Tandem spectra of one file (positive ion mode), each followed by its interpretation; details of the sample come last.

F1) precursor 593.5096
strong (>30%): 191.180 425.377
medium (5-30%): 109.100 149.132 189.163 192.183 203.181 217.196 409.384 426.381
Unknown. Retention 1076 s.

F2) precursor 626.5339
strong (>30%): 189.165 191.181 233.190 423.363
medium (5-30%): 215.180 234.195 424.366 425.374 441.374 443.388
Best ion formula, uncertain: C37H72NO6+. Retention 1079 s.
Fragment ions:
233.190 C16H25O+
215.180 C16H23+
189.165 C14H21+

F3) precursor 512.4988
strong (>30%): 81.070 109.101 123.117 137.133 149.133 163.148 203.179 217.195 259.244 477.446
Low-mass fragments fit 149.133 C11H17+, 137.133 C10H17+. Retention 1080 s.

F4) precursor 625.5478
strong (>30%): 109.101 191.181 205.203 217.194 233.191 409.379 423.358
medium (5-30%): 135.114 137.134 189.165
Low-mass fragments fit 137.134 C10H17+, 109.101 C8H13+. Ranked ion formulas (unconfirmed): C37H73N2O5+ (87% of fragment height). Retention 1083 s.

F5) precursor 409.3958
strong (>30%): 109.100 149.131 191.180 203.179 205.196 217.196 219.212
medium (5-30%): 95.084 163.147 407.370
Unknown. Retention 1085 s.

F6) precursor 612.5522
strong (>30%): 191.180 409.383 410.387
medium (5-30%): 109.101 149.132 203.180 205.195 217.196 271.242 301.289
Ranked ion formulas (unconfirmed): C44H70N+ (93% of fragment height). Retention 1098 s.

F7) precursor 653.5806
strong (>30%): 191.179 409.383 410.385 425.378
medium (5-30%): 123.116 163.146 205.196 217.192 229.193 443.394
Not annotated. Retention 1099 s.

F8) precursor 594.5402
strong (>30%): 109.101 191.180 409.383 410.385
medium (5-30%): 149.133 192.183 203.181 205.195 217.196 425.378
Low-mass fragments fit 149.133 C11H17+. Retention 1105 s.

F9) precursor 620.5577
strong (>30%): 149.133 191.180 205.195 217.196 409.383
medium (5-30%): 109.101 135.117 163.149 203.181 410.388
Low-mass fragments fit 163.149 C12H19+, 149.133 C11H17+. Retention 1105 s.

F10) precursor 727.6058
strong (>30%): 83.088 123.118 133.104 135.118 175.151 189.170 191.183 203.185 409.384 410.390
Low-mass fragments fit 135.118 C10H15+, 123.118 C9H15+. Retention 1119 s.

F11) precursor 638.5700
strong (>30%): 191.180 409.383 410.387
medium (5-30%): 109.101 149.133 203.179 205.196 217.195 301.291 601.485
Low-mass fragments fit 149.133 C11H17+. Retention 1123 s.

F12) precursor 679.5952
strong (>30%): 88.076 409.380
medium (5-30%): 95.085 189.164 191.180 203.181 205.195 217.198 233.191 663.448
Low-mass fragments fit 88.076 C4H10NO+. Retention 1124 s.

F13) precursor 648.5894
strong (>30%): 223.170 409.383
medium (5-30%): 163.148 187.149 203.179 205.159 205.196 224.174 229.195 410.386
Low-mass fragments fit 163.148 C12H19+. Retention 1127 s.

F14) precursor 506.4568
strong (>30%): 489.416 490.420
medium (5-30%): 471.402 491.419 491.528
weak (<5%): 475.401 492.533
Ranked ion formulas (unconfirmed): C32H60NO3+ (54% of fragment height). Retention 1127 s.

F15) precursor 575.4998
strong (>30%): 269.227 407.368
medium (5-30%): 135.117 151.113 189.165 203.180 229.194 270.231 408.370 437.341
Unassigned. Retention 1134 s.

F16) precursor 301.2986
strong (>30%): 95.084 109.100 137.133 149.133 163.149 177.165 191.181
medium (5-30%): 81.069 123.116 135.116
No confident match or formula. Retention 1141 s.

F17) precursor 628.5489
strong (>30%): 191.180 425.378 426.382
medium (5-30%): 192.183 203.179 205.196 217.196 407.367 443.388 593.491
Unassigned. Retention 1144 s.

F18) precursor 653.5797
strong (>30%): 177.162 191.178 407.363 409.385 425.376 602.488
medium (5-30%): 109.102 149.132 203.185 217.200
Low-mass fragments fit 109.102 C8H13+. Retention 1146 s.

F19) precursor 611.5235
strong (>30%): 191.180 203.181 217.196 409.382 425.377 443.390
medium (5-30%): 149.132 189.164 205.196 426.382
No annotation. Retention 1146 s.

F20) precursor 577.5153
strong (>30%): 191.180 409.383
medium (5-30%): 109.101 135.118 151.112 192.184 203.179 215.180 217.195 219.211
Low-mass fragments fit 135.118 C10H15+. Retention 1157 s.

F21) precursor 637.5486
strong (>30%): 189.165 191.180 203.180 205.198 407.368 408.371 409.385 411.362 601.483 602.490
No annotation. Retention 1159 s.

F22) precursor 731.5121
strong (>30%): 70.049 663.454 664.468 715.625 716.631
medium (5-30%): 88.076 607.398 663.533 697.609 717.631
Neutral losses: C5H8 to 663.454. Low-mass fragments fit 88.076 C4H10NO+. Retention 1162 s.

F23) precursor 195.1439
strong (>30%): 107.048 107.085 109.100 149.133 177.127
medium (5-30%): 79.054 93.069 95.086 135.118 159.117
Not annotated. Retention 1164 s.

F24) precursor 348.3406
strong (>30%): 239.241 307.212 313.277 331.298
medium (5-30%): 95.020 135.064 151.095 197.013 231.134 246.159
No annotation. Retention 1165 s.

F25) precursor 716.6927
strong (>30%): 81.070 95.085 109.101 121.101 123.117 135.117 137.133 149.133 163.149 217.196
Low-mass fragments fit 163.149 C12H19+, 149.133 C11H17+, 135.117 C10H15+. Retention 1166 s.

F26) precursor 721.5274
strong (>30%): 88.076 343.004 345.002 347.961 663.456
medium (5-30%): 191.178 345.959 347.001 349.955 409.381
Low-mass fragments fit 88.076 C4H10NO+. Retention 1168 s.

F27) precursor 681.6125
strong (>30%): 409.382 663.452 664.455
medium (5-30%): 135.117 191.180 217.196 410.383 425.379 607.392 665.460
Low-mass fragments fit 135.117 C10H15+. Retention 1175 s.

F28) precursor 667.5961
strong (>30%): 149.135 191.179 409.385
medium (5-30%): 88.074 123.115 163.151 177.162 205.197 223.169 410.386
Low-mass fragments fit 88.074 C4H10NO+. Retention 1179 s.

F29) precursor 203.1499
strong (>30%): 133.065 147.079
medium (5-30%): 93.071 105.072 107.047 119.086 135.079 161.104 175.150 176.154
Neutral losses: C3H6 to 161.104. Retention 1192 s.

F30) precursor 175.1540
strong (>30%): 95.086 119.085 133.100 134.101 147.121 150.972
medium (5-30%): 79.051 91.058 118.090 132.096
Neutral losses: C2H4 to 147.121. Retention 1194 s.

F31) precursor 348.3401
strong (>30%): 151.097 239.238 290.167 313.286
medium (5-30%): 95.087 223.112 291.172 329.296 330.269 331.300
Low-mass fragments fit 95.087 C7H11+. Retention 1198 s.

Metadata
Source given for the study: eudicotyledons
MS platform: Maxis II q-TOF
Preparation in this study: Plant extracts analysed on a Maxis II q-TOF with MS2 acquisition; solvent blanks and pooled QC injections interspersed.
Data set: Various plant parts
